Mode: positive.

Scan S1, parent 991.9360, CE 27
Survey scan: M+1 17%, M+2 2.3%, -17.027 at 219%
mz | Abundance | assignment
691.646 | 999 | 
692.651 | 938 | C44H86NO4+
605.537 | 674 | 
690.641 | 504 | 
606.541 | 494 | C38H72NO4+
623.496 | 446 | 
604.534 | 424 | 
689.639 | 290 | C45H85O4+
709.607 | 255 | C42H81N2O6+
711.621 | 248 | C42H83N2O6+
694.664 | 227 | 
718.669 | 183 | C46H88NO4+
693.662 | 177 | 
577.506 | 154 | 
95.085 | 144 | C7H11+
601.514 | 134 | C34H69N2O6+
109.100 | 128 | C8H13+
687.625 | 127 | 
97.100 | 119 | C7H13+
717.664 | 118 | 
578.512 | 116 | C36H68NO4+
266.254 | 103 | 
81.069 | 100 | C6H9+
121.100 | 95 | C9H13+
603.530 | 91 | 
83.085 | 84 | C6H11+
123.116 | 82 | C9H15+
265.250 | 74 | 
What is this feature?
Tentative composition C62H123N2O6+. Another ion of the same compound would help confirm this. RT = 16.4 min

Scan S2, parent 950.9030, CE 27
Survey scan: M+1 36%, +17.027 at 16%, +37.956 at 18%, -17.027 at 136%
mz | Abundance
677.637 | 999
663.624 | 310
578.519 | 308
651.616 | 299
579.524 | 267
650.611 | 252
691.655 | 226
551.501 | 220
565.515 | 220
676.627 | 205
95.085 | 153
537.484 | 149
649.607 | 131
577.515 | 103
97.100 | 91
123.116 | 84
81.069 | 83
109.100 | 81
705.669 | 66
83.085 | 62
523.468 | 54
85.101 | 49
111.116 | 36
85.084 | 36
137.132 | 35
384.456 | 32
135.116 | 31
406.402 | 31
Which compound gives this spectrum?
The ion is C60H118NO6+. The selected precursor is its M+2 isotope peak. RT = 16.4 min

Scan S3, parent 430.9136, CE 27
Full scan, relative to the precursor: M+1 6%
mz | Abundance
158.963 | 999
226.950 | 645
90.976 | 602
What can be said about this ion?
Reads as salt cluster ion (C6H6O12Na7+). RT = 16.4 min

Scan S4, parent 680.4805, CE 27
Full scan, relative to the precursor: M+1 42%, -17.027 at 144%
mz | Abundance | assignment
551.325 | 999 | C34H48O4P+
607.387 | 778 | C38H56O4P+ (C4H11N lost)
495.262 | 674 | C30H40O4P+
663.449 | 301 | C42H64O4P+ (NH3 lost)
439.201 | 77 | C26H32O4P+
Best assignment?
[M+NH4]+ of C42H63O4P; probably Tris(2,4-di-tert-butylphenyl)phosphate, CC(C)(C)c1ccc(OP(=O)(Oc2ccc(C(C)(C)C)cc2C(C)(C)C)Oc2ccc(C(C)(C)C)cc2C(C)(C)C)c(C(C)(C)C)c1 or a near isomer. Class: Organic phosphoric acids and derivatives. RT = 16.4 min.
Possible structures for C42H63O4P [M+NH4]+ (probability): Tris(2,4-di-tert-butylphenyl)phosphate, CC(C)(C)c1ccc(OP(=O)(Oc2ccc(C(C)(C)C)cc2C(C)(C)C)Oc2ccc(C(C)(C)C)cc2C(C)(C)C)c(C(C)(C)C)c1: 0.41 | tris(3,5-ditert-butylphenyl) phosphate, CC(C)(C)c1cc(OP(=O)(Oc2cc(C(C)(C)C)cc(C(C)(C)C)c2)Oc2cc(C(C)(C)C)cc(C(C)(C)C)c2)cc(C(C)(C)C)c1: 0.04 | something else: 0.55

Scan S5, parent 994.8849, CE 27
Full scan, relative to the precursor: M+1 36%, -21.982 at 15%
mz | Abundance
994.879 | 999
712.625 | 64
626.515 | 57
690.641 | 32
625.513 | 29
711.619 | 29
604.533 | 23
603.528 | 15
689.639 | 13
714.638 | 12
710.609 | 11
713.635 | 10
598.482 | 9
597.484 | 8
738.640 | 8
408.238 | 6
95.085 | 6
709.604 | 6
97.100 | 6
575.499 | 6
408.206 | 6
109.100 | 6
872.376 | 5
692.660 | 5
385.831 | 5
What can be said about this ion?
The ion is C63H118NaO6+. The selected precursor is its M+1 isotope peak. RT = 16.4 min

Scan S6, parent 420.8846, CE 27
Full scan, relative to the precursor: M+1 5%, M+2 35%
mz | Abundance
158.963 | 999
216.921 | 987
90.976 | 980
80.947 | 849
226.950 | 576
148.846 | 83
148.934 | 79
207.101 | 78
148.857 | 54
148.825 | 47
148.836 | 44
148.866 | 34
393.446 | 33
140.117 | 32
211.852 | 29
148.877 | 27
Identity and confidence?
Likely inorganic or metal-containing ion. RT = 16.4 min

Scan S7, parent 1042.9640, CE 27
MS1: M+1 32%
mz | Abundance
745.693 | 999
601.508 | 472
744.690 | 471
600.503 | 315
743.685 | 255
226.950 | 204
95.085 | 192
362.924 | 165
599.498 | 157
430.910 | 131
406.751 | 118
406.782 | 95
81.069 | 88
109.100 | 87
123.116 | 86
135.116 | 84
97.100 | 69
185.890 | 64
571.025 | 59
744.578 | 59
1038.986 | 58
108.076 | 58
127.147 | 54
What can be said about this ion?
The ion is C67H126NO6+. The selected precursor is its M+2 isotope peak. RT = 16.4 min

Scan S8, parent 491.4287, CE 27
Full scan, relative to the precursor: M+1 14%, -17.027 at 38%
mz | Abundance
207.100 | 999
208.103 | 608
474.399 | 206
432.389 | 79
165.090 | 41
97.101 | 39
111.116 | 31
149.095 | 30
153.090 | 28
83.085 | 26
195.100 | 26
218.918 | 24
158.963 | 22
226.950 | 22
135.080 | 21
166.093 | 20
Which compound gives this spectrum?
Tentatively alpha-TOCHOPHERYL ACETATE, CC(=O)Oc1c(C)c(C)c2c(c1C)CCC(C)(CCCC(C)CCCC(C)CCCC(C)C)O2 or a related isomer (C31H52O3, [M+NH4]+). The selected precursor is its M+1 isotope peak. RT = 16.4 min

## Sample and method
Species: Helicoverpa armigera
MS platform: Thermo Fusion Tribrid Orbitrap
Study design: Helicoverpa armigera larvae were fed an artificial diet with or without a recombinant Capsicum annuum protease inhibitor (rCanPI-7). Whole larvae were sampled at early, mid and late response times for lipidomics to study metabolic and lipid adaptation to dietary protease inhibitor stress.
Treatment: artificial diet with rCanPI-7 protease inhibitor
Time: early response (0.5-6 h)
Material: whole larvae
Medium: artificial diet
Method: positive mode
Data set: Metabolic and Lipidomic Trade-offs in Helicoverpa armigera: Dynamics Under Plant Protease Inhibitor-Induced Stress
